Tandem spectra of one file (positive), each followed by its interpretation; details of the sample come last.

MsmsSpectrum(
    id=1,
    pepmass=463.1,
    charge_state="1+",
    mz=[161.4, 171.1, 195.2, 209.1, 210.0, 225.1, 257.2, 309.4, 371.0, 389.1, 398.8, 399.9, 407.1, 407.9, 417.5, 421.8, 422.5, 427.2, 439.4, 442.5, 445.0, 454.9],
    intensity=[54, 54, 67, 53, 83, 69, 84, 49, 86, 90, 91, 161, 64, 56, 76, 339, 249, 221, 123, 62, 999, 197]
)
Ion formula probably C23H22F3N2O3S+. The call may need more than this one scan. Retention time: 2112 s. Energy setting: 35.

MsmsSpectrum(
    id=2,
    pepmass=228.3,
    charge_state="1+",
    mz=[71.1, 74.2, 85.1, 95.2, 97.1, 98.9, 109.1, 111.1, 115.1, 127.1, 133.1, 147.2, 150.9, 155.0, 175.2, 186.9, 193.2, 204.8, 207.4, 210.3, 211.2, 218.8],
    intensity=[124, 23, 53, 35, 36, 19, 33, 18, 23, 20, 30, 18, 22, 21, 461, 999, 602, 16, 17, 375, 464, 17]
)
Ion formula probably C15H34N+. The call may need more than this one scan. Retention time: 2113 s. Energy setting: 35.

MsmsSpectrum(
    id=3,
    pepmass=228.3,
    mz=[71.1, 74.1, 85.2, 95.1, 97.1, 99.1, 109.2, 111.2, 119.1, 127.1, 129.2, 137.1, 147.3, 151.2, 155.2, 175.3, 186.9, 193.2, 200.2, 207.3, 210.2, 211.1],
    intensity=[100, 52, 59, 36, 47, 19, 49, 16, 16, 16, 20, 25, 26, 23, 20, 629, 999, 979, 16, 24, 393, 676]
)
Ion formula probably C15H34N+. The call may need more than this one scan. Retention time: 2115 s. Energy setting: 35.

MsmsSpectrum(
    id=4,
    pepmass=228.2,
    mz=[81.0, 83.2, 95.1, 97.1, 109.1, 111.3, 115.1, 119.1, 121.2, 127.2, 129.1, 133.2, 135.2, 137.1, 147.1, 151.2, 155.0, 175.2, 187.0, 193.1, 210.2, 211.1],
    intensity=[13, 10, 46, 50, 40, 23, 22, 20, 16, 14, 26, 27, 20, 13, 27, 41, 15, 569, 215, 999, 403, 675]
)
Ion formula probably C13H26NO2+. This scan alone may not settle the call. Retention time: 2124 s. Energy setting: 35.

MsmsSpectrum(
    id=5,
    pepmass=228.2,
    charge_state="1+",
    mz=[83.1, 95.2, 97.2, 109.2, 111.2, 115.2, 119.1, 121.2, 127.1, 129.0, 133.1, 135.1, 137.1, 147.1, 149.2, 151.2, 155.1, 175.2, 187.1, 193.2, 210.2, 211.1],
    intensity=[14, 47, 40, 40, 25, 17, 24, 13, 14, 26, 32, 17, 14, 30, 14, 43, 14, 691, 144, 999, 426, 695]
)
Ion formula probably C13H26NO2+. This scan alone may not settle the call. Retention time: 2126 s. Energy setting: 35.

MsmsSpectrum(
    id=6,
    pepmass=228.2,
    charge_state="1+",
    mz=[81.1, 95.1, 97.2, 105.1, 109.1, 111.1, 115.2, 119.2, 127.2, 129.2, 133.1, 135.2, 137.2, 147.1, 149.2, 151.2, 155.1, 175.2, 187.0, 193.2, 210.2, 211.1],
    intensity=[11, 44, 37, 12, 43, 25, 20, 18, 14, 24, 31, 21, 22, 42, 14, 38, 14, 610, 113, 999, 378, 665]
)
Ion formula probably C13H26NO2+. This scan alone may not settle the call. Retention time: 2128 s. Energy setting: 35.

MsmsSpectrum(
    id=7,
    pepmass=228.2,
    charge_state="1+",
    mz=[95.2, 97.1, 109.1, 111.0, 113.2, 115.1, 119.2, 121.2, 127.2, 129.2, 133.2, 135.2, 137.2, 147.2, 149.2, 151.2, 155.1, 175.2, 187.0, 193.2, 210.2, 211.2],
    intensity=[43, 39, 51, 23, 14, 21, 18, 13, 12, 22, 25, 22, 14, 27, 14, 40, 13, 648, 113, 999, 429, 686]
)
Ion formula probably C13H26NO2+. This scan alone may not settle the call. Retention time: 2130 s. Energy setting: 35.

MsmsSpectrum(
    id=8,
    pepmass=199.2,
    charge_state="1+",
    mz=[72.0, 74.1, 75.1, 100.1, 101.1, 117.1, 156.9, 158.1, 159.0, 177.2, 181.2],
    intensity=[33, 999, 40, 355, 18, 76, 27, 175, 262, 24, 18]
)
Ion formula probably C11H23N2O+. The call may need more than this one scan. Retention time: 2135 s. Energy setting: 35.

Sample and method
Listed for the study as a whole: Physcomitrium patens, blank sample
Instrument: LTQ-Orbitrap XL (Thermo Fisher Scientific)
Sample metadata: organism: Physcomitrium patens; tissue: gametophore; treatment: 14C treatment; strain: Gransden
Title: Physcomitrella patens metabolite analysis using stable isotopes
